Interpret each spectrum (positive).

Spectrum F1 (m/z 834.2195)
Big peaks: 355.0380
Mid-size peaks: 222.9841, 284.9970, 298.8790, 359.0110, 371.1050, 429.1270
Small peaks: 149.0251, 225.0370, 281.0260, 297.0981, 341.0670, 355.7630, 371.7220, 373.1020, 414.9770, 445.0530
Likely siloxane background ion. A better scan would help confirm this. (p = 0.93). Elutes at 12.8 min.

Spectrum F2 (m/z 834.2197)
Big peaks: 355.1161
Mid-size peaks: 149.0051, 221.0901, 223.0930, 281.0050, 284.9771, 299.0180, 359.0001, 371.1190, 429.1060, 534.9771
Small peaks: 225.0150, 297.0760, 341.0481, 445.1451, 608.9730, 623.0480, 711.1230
Likely siloxane background ion. A better scan would help confirm this. (p = 0.93). Elutes at 12.9 min.

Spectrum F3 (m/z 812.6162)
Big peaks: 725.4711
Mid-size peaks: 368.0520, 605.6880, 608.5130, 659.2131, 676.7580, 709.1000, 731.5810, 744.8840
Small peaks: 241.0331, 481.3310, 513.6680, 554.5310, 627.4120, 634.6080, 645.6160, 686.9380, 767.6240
Tentative composition C46H87NO8P+. Some main peaks are unassigned, so the spectrum may be mixed. Elutes at 12.9 min.

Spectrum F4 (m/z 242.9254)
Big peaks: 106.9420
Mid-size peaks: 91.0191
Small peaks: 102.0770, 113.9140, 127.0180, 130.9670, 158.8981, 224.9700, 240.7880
Likely inorganic or metal-containing ion. (p = 0.65). Elutes at 12.7 min.

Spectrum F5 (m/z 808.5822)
Big peaks: 146.8950, 603.5830, 625.5340
Mid-size peaks: 184.0580 [C6H11NNaO4+], 625.1721, 685.6770, 749.3190, 779.7051
Small peaks: 401.0930, 563.0710, 614.7560, 627.2400, 696.1950, 701.4120
Likely the lipid PC 36:2 (C44H84NO8P, [M+Na]+). Another ion of the same compound would help confirm this. (p = 0.77). Elutes at 12.7 min.

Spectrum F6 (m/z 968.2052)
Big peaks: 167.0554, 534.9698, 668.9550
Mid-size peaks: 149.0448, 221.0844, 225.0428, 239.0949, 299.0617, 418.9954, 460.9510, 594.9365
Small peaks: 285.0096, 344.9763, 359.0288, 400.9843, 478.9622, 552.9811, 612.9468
Likely siloxane background ion. (p = 0.95). Elutes at 13.0 min.

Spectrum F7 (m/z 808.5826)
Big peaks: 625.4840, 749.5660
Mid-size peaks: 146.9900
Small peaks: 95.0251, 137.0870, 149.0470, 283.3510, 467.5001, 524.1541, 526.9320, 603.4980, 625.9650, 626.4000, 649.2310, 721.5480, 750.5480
Tentative composition C44H84NNaO8P+. Another ion of the same compound would help confirm this. Elutes at 12.6 min.

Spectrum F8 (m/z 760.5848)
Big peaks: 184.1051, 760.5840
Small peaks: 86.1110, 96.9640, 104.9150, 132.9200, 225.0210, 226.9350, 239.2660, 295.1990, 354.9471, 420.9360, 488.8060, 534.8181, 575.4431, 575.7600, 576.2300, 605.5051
The ion is C42H83NO8P+. A better scan would help confirm this. Some main peaks are unassigned, so the spectrum may be mixed. Elutes at 12.8 min.

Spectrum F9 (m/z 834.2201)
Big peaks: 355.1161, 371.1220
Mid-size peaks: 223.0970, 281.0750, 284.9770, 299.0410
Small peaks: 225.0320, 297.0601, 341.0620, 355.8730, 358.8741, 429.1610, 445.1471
Likely siloxane background ion. A better scan would help confirm this. (p = 0.93). Elutes at 12.8 min.

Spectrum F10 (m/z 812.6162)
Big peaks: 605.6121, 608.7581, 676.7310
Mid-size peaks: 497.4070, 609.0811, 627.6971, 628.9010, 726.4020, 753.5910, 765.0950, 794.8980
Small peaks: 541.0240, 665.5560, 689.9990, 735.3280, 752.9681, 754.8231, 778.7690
A weak lead: PC 38:3, C46H86NO8P, [M+H]+. Some main peaks are unassigned, so the spectrum may be mixed. Elutes at 13.0 min.

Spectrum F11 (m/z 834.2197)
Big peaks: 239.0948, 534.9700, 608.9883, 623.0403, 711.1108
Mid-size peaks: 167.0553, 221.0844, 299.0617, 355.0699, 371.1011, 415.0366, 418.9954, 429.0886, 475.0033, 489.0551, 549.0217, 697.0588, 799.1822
Likely siloxane background ion. A better scan would help confirm this. (p = 0.93). Elutes at 13.0 min.

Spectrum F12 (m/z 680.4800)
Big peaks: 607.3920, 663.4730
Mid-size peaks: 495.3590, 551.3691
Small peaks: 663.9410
Tentative composition C42H67NO4P+. Another ion of the same compound would help confirm this. Elutes at 12.8 min.

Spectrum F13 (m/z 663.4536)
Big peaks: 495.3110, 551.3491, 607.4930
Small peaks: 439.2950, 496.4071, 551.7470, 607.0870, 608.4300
The ion is C42H64O4P+. A better scan would help confirm this. Some main peaks are unassigned, so the spectrum may be mixed. Elutes at 13.0 min.

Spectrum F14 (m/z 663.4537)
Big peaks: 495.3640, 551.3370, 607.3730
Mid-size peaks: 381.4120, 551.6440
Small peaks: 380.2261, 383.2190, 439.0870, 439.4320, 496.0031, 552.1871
The ion is C42H64O4P+. A better scan would help confirm this. Elutes at 12.9 min.

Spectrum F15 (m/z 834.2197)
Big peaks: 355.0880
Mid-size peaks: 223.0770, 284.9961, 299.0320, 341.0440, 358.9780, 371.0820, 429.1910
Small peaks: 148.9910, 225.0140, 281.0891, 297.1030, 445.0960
Likely siloxane background ion. A better scan would help confirm this. (p = 0.93). Elutes at 12.7 min.

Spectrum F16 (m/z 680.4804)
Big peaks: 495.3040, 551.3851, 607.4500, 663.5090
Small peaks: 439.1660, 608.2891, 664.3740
Tentative composition C42H67NO4P+. Another ion of the same compound would help confirm this. Elutes at 12.9 min.

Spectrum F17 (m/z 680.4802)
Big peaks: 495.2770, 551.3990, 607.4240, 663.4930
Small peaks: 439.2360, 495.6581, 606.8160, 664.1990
Tentative composition C42H67NO4P+. Another ion of the same compound would help confirm this. Elutes at 13.0 min.

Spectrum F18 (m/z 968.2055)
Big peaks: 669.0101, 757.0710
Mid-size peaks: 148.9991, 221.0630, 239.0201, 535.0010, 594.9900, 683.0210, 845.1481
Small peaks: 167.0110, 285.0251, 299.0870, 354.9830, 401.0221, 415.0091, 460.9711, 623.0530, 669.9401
Likely siloxane background ion. A better scan would help confirm this. (p = 0.92). Elutes at 12.9 min.

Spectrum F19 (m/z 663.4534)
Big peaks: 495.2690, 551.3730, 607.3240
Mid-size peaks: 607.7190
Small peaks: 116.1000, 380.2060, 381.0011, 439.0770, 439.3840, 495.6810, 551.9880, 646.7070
The ion is C42H64O4P+. A better scan would help confirm this. Some main peaks are unassigned, so the spectrum may be mixed. Elutes at 12.8 min.

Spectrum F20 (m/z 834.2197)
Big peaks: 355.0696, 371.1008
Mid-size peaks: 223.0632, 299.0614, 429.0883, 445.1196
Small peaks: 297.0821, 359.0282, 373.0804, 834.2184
Likely siloxane background ion. (p = 0.95). Elutes at 12.7 min.

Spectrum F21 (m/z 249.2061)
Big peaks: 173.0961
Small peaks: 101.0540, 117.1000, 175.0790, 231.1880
The ion is C13H29O4+. A better scan would help confirm this. Some main peaks are unassigned, so the spectrum may be mixed. Elutes at 12.9 min.

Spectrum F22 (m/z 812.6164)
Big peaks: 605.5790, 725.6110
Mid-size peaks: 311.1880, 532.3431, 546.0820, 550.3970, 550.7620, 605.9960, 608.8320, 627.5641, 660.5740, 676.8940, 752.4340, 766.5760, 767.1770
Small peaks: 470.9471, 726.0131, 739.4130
Tentative composition C46H87NO8P+. A better scan would help confirm this. Elutes at 12.6 min.

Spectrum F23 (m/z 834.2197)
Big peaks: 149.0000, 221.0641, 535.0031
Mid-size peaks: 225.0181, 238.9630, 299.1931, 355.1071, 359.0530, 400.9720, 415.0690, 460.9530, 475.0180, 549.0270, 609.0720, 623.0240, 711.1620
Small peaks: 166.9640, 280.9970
Likely siloxane background ion. A better scan would help confirm this. (p = 0.93). Elutes at 13.0 min.

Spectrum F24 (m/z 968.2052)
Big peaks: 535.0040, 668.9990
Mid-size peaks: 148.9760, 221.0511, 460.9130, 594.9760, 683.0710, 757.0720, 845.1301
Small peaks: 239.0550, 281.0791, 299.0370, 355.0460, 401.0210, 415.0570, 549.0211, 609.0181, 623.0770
Likely siloxane background ion. A better scan would help confirm this. (p = 0.93). Elutes at 13.0 min.

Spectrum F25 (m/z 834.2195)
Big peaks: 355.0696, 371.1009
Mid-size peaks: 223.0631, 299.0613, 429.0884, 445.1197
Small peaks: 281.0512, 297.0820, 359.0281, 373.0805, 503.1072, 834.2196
Likely siloxane background ion. (p = 0.95). Elutes at 12.7 min.

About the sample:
Organism or sample type: Komagataella phaffii
Mass spectrometer: Orbitrap ID-X
Study design: Lipidomics of the yeast Komagataella phaffii by reverse-phase LC-MS/MS and MSn on an Orbitrap ID-X. The data set serves lipid annotation using MS3 fragmentation; no experimental groups are compared.
Sample: method: reverse phase, positive mode, MSn (MS3) on Orbitrap ID-X; material: yeast cells
Dataset: Komagataella phaffii lipids RP IDX
